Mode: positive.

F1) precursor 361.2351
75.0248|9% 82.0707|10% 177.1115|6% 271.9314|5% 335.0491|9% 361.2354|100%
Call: Best ion formula, uncertain: C22H33O4+. This scan alone may not settle the call. Eluted at 630 s.

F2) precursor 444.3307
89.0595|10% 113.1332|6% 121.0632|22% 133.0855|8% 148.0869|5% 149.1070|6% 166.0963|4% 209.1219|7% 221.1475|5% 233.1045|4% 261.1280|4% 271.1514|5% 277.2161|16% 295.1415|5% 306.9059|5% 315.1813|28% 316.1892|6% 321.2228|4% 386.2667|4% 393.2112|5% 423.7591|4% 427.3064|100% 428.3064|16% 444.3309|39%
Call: [M+NH4]+ of C24H42O6, probably CC(C)(C)CC(C)(C)c1ccc(OCCOCCOCCOCCOCCO)cc1. Likely class: Benzene and substituted derivatives. This scan alone may not settle the call. (p = 0.72). Eluted at 626 s.
Ranked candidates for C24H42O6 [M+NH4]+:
CC(C)(C)CC(C)(C)c1ccc(OCCOCCOCCOCCOCCO)cc1, p=0.72
not listed, p=0.28
Annotated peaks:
113.1332 C8H17+
121.0632 C8H9O+
271.1514 C14H23O5+
315.1813 C16H27O6+
427.3064 C24H43O6+ loss of NH3
444.3309 precursor

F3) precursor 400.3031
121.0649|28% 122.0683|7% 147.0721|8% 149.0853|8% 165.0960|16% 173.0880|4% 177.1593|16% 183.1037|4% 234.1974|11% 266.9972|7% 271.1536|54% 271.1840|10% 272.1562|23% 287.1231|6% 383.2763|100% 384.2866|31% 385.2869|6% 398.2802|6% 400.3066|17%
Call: [M+NH4]+ of C22H38O5; best candidate, uncertain: Triton X-45(n=4), CC(C)(C)CC(C)(C)c1ccc(OCCOCCOCCOCCO)cc1. Likely class: Benzene and substituted derivatives. This scan alone may not settle the call. (p = 0.52). Eluted at 629 s.
Ranked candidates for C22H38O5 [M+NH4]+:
Triton X-45(n=4), CC(C)(C)CC(C)(C)c1ccc(OCCOCCOCCOCCO)cc1, p=0.52
not listed, p=0.48
Annotated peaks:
121.0649 C8H9O+
271.1536 C14H23O5+
383.2763 C22H39O5+ loss of NH3
400.3066 precursor

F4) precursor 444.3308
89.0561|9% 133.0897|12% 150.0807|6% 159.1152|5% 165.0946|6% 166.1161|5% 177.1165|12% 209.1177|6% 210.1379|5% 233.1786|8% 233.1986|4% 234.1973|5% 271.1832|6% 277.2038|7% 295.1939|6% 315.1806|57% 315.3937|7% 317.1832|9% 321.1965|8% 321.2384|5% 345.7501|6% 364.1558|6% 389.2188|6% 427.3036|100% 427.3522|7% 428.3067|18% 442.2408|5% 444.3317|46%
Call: [M+NH4]+ of C24H42O6; best candidate, uncertain: CC(C)(C)CC(C)(C)c1ccc(OCCOCCOCCOCCOCCO)cc1. This scan alone may not settle the call. (p = 0.66). Eluted at 624 s.
Ranked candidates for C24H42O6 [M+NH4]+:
CC(C)(C)CC(C)(C)c1ccc(OCCOCCOCCOCCOCCO)cc1, p=0.66
not listed, p=0.34
Annotated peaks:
159.1152 C12H15+
209.1177 C12H17O3+
315.1806 C16H27O6+
427.3036 C24H43O6+ loss of NH3
444.3317 precursor

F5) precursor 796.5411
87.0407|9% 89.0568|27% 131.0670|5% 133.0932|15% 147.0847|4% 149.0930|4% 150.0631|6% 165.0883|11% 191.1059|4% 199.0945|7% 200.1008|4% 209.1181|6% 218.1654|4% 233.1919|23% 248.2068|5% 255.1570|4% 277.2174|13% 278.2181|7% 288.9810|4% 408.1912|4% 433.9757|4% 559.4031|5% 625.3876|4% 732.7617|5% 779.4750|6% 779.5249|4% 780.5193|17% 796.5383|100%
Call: Best ion formula, uncertain: C40H78NO14+. This scan alone may not settle the call. Eluted at 626 s.

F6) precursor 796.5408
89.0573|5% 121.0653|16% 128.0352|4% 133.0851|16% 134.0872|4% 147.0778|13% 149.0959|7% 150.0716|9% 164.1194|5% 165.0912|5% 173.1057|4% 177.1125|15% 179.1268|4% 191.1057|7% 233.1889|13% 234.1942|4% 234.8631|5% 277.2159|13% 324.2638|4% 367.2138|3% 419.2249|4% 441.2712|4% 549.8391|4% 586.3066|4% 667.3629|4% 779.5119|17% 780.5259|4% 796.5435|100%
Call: Best ion formula, uncertain: C40H78NO14+. This scan alone may not settle the call. (p = 0.82). Eluted at 624 s.
Ranked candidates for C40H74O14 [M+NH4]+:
Triton X-100.13, CC(C)(C)CC(C)(C)c1ccc(OCCOCCOCCOCCOCCOCCOCCOCCOCCOCCOCCOCCOCCO)cc1, p=0.11
CCCCCCCCc1ccc(OCCOCCOCCOCCOCCOCCOCCOCCOCCOCCOCCOCCOCCO)cc1, p=0.08
not listed, p=0.81
Annotated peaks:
121.0653 C8H9O+
128.0352 C5H6NO3+
133.0851 C6H13O3+
149.0959 C10H13O+
165.0912 C10H13O2+
177.1125 C8H17O4+
179.1268 C8H19O4+
191.1057 C12H15O2+
233.1889 C16H25O+
277.2159 C18H29O2+
419.2249 C20H35O9+
441.2712 C20H41O10+
586.3066 C25H48NO14+
779.5119 C40H75O14+ loss of NH3
796.5435 precursor

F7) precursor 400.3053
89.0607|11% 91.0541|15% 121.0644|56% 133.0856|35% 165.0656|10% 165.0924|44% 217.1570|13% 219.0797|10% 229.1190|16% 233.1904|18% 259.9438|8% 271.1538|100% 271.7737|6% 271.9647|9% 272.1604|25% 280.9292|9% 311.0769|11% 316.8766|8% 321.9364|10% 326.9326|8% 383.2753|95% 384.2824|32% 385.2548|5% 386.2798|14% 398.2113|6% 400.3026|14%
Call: [M+NH4]+ of C22H38O5; best candidate, uncertain: Triton X-45(n=4), CC(C)(C)CC(C)(C)c1ccc(OCCOCCOCCOCCO)cc1. (p = 0.67). Eluted at 625 s.
Ranked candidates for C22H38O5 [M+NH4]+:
Triton X-45(n=4), CC(C)(C)CC(C)(C)c1ccc(OCCOCCOCCOCCO)cc1, p=0.67
not listed, p=0.33
Annotated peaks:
91.0541 C7H7+
121.0644 C8H9O+
217.1570 C15H21O+
271.1538 C14H23O5+
383.2753 C22H39O5+ loss of NH3
400.3026 precursor

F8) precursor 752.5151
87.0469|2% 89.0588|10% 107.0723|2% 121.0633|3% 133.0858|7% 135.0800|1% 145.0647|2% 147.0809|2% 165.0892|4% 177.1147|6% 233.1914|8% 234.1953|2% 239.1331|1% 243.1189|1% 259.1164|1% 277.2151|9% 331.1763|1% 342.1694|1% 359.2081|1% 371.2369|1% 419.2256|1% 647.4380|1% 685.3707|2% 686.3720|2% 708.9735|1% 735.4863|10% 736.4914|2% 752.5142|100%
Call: Best ion formula, uncertain: C38H74NO13+. (p = 0.61). Eluted at 625 s.
Annotated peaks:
89.0588 C4H9O2+
121.0633 C8H9O+
133.0858 C6H13O3+
135.0800 C9H11O+
145.0647 C10H9O+
147.0809 C10H11O+
165.0892 C10H13O2+
233.1914 C16H25O+
259.1164 C12H19O6+
277.2151 C18H29O2+
342.1694 C20H24NO4+
371.2369 C27H31O+
419.2256 C20H35O9+
647.4380 C34H63O11+
735.4863 C38H71O13+ loss of NH3
752.5142 precursor

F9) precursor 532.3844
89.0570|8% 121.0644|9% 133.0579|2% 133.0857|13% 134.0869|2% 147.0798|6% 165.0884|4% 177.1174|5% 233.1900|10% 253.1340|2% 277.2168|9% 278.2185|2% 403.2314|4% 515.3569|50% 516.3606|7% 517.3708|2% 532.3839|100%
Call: [M+NH4]+ of C28H50O8; best candidate, uncertain: CC(C)(C)CC(C)(C)c1ccc(OCCOCCOCCOCCOCCOCCOCCO)cc1. Likely class: Benzene and substituted derivatives. This scan alone may not settle the call. (p = 0.61). Eluted at 622 s.
Ranked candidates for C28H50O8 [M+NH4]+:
CC(C)(C)CC(C)(C)c1ccc(OCCOCCOCCOCCOCCOCCOCCO)cc1, p=0.61
CCCCCCCCc1ccc(OCCOCCOCCOCCOCCOCCOCCO)cc1, p=0.03
not listed, p=0.36
Annotated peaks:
121.0644 C8H9O+
147.0798 C10H11O+
233.1900 C16H25O+
277.2168 C18H29O2+
403.2314 C20H35O8+
515.3569 C28H51O8+ loss of NH3

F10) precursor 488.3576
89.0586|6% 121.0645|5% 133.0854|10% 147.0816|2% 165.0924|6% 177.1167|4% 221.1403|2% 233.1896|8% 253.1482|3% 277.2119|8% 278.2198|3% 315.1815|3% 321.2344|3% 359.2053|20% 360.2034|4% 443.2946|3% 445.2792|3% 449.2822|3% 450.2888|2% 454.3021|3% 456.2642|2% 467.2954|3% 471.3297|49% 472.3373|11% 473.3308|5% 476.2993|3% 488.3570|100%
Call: [M+NH4]+ of C26H46O7, probably CC(C)(C)CC(C)(C)c1ccc(OCCOCCOCCOCCOCCOCCO)cc1. Likely class: Benzene and substituted derivatives. (p = 0.74). Eluted at 623 s.
Ranked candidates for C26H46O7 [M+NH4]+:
CC(C)(C)CC(C)(C)c1ccc(OCCOCCOCCOCCOCCOCCO)cc1, p=0.74
not listed, p=0.26
Annotated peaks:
121.0645 C8H9O+
233.1896 C16H25O+
315.1815 C16H27O6+
359.2053 C18H31O7+
360.2034 C17H30NO7+
443.2946 C24H43O7+ loss of C2H7N
471.3297 C26H47O7+ loss of NH3
488.3570 precursor

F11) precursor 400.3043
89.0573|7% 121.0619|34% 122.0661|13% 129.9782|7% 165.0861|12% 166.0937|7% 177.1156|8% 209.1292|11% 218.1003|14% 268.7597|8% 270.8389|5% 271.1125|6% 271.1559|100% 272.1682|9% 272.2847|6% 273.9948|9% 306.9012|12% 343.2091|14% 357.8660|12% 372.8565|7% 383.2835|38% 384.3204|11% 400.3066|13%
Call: Best ion formula, uncertain: C22H42NO5+. Eluted at 630 s.

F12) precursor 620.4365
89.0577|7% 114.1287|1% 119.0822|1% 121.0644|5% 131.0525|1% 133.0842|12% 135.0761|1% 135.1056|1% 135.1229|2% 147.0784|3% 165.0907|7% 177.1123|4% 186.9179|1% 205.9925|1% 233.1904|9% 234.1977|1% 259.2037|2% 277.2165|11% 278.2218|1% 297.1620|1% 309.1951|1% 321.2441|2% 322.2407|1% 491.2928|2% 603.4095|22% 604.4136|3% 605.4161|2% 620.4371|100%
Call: [M+NH4]+ of C32H58O10; best candidate, uncertain: Igepal CA, CC(C)(C)CC(C)(C)c1ccc(OCCOCCOCCOCCOCCOCCOCCOCCOCCO)cc1. Likely class: Benzene and substituted derivatives. (p = 0.57). Eluted at 632 s.
Ranked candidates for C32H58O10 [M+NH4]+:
Igepal CA, CC(C)(C)CC(C)(C)c1ccc(OCCOCCOCCOCCOCCOCCOCCOCCOCCO)cc1, p=0.57
CCCCCCCCc1ccc(OCCOCCOCCOCCOCCOCCOCCOCCOCCO)cc1, p=0.13
not listed, p=0.30
Annotated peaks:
121.0644 C8H9O+
133.0842 C6H13O3+
147.0784 C10H11O+
165.0907 C10H13O2+
177.1123 C8H17O4+
205.9925 C5H4NO8+
233.1904 C16H25O+
259.2037 C18H27O+
277.2165 C18H29O2+
297.1620 C23H21+
603.4095 C32H59O10+ loss of NH3
620.4371 precursor

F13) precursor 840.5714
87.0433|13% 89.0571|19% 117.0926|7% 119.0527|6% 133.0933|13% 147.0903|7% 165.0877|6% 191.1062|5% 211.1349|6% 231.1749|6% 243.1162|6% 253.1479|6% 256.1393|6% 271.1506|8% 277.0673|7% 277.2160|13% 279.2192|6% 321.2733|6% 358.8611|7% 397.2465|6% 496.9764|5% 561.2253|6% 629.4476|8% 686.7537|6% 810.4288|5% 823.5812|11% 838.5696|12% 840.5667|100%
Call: Composition C42H82NO15+; not identified further. This scan alone may not settle the call. Eluted at 627 s.

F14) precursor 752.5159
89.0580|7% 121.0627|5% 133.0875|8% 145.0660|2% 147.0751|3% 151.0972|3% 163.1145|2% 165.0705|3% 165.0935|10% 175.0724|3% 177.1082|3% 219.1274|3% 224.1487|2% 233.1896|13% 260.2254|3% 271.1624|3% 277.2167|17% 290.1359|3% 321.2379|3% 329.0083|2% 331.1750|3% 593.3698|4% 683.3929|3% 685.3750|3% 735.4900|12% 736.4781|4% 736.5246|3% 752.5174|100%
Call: Best ion formula, uncertain: C38H74NO13+. (p = 0.79). Eluted at 624 s.
Ranked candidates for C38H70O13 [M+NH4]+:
CCCCCCCCc1ccc(OCCOCCOCCOCCOCCOCCOCCOCCOCCOCCOCCOCCO)cc1, p=0.14
CC(C)(C)CC(C)(C)c1ccc(OCCOCCOCCOCCOCCOCCOCCOCCOCCOCCOCCOCCO)cc1, p=0.09
CC(C)(C)c1ccc(OCCOCCOCCOCCOCCOCCOCCOCCOCCOCCOCCOCCO)c(C(C)(C)C)c1, p=0.03
not listed, p=0.74
Annotated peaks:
89.0580 C4H9O2+
151.0972 C6H15O4+
165.0705 C13H9+
224.1487 C9H22NO5+
233.1896 C16H25O+
277.2167 C18H29O2+
290.1359 C16H20NO4+
331.1750 C16H27O7+
735.4900 C38H71O13+ loss of NH3
736.4781 C37H70NO13+ loss of CH4
752.5174 precursor

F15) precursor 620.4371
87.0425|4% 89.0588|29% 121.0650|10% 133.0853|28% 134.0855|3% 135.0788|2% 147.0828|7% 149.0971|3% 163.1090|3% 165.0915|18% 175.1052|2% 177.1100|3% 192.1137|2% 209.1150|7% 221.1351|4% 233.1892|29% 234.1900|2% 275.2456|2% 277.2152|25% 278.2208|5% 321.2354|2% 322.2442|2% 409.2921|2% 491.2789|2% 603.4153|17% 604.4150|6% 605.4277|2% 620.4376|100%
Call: [M+NH4]+ of C32H58O10; best candidate, uncertain: Igepal CA, CC(C)(C)CC(C)(C)c1ccc(OCCOCCOCCOCCOCCOCCOCCOCCOCCO)cc1. (p = 0.57). Eluted at 628 s.
Ranked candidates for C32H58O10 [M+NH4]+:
Igepal CA, CC(C)(C)CC(C)(C)c1ccc(OCCOCCOCCOCCOCCOCCOCCOCCOCCO)cc1, p=0.57
CCCCCCCCc1ccc(OCCOCCOCCOCCOCCOCCOCCOCCOCCO)cc1, p=0.13
not listed, p=0.30
Annotated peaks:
87.0425 C4H7O2+
89.0588 C4H9O2+
121.0650 C8H9O+
133.0853 C6H13O3+
135.0788 C9H11O+
149.0971 C10H13O+
165.0915 C10H13O2+
177.1100 C8H17O4+
209.1150 C12H17O3+
233.1892 C16H25O+
277.2152 C18H29O2+
491.2789 C24H43O10+
620.4376 precursor

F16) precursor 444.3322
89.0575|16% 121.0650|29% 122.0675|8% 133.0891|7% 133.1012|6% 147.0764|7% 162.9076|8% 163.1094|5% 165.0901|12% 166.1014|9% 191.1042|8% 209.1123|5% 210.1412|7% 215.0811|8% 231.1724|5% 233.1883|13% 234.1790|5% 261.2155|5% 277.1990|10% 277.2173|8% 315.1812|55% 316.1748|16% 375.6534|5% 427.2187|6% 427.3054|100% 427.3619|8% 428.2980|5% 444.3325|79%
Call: [M+NH4]+ of C24H42O6, probably CC(C)(C)CC(C)(C)c1ccc(OCCOCCOCCOCCOCCO)cc1. Likely class: Benzene and substituted derivatives. This scan alone may not settle the call. (p = 0.72). Eluted at 625 s.
Ranked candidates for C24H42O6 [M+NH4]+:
CC(C)(C)CC(C)(C)c1ccc(OCCOCCOCCOCCOCCO)cc1, p=0.72
not listed, p=0.28
Annotated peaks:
121.0650 C8H9O+
133.1012 C10H13+
165.0901 C10H13O2+
191.1042 C12H15O2+
231.1724 C16H23O+
233.1883 C16H25O+
277.1990 C14H29O5+
315.1812 C16H27O6+
316.1748 C15H26NO6+
427.3054 C24H43O6+ loss of NH3
428.2980 C23H42NO6+ loss of CH4
444.3325 precursor

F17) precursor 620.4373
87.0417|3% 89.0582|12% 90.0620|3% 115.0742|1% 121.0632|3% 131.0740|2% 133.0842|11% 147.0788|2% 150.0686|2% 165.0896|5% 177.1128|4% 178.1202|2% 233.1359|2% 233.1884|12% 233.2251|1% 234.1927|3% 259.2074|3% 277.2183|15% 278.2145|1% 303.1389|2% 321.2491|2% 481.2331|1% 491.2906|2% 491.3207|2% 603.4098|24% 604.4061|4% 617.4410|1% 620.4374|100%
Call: [M+NH4]+ of C32H58O10; best candidate, uncertain: Igepal CA, CC(C)(C)CC(C)(C)c1ccc(OCCOCCOCCOCCOCCOCCOCCOCCOCCO)cc1. (p = 0.56). Eluted at 630 s.
Ranked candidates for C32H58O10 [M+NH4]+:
Igepal CA, CC(C)(C)CC(C)(C)c1ccc(OCCOCCOCCOCCOCCOCCOCCOCCOCCO)cc1, p=0.56
CCCCCCCCc1ccc(OCCOCCOCCOCCOCCOCCOCCOCCOCCO)cc1, p=0.13
not listed, p=0.31
Annotated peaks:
89.0582 C4H9O2+
115.0742 C6H11O2+
121.0632 C8H9O+
133.0842 C6H13O3+
147.0788 C10H11O+
165.0896 C10H13O2+
177.1128 C8H17O4+
233.1359 C11H21O5+
233.1884 C16H25O+
233.2251 C17H29+
303.1389 C21H19O2+
491.3207 C25H47O9+
603.4098 C32H59O10+ loss of NH3
604.4061 C31H58NO10+ loss of CH4
620.4374 precursor

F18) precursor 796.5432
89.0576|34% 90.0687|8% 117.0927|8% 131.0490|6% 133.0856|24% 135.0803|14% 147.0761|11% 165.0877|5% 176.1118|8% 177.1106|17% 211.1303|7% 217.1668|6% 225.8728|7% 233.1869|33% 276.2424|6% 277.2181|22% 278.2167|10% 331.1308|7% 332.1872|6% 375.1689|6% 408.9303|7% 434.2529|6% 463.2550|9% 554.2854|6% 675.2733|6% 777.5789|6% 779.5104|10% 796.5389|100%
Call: Best ion formula, uncertain: C40H78NO14+. This scan alone may not settle the call. (p = 0.82). Eluted at 625 s.
Ranked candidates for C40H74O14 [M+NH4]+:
Triton X-100.13, CC(C)(C)CC(C)(C)c1ccc(OCCOCCOCCOCCOCCOCCOCCOCCOCCOCCOCCOCCOCCO)cc1, p=0.11
CCCCCCCCc1ccc(OCCOCCOCCOCCOCCOCCOCCOCCOCCOCCOCCOCCOCCO)cc1, p=0.08
not listed, p=0.81
Annotated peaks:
131.0490 C9H7O+
133.0856 C6H13O3+
135.0803 C9H11O+
177.1106 C8H17O4+
211.1303 C12H19O3+
233.1869 C16H25O+
331.1308 C22H19O3+
332.1872 C19H26NO4+
434.2529 C24H36NO6+
463.2550 C22H39O10+
779.5104 C40H75O14+ loss of NH3
796.5389 precursor

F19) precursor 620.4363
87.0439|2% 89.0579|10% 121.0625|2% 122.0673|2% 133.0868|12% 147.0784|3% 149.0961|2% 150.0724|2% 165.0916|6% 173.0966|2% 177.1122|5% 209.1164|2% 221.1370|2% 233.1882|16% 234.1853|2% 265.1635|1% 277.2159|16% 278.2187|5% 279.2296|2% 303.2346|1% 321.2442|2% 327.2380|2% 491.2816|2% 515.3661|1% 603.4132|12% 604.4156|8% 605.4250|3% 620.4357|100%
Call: [M+NH4]+ of C32H58O10; best candidate, uncertain: Igepal CA, CC(C)(C)CC(C)(C)c1ccc(OCCOCCOCCOCCOCCOCCOCCOCCOCCO)cc1. Likely class: Benzene and substituted derivatives. (p = 0.57). Eluted at 631 s.
Ranked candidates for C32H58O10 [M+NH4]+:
Igepal CA, CC(C)(C)CC(C)(C)c1ccc(OCCOCCOCCOCCOCCOCCOCCOCCOCCO)cc1, p=0.57
CCCCCCCCc1ccc(OCCOCCOCCOCCOCCOCCOCCOCCOCCO)cc1, p=0.13
not listed, p=0.30
Annotated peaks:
87.0439 C4H7O2+
89.0579 C4H9O2+
133.0868 C6H13O3+
147.0784 C10H11O+
149.0961 C10H13O+
165.0916 C10H13O2+
173.0966 C12H13O+
177.1122 C8H17O4+
209.1164 C12H17O3+
221.1370 C10H21O5+
233.1882 C16H25O+
234.1853 C15H24NO+
265.1635 C12H25O6+
277.2159 C18H29O2+
279.2296 C18H31O2+
491.2816 C24H43O10+
603.4132 C32H59O10+ loss of NH3
620.4357 precursor

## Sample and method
Sample origin: Citrus sinensis
Instrument: maXis 4G
Study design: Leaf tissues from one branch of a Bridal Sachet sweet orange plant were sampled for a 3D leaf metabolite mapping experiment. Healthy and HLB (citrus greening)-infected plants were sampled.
Sample metadata: material: leaf; extract: ethanol (100%)
Title: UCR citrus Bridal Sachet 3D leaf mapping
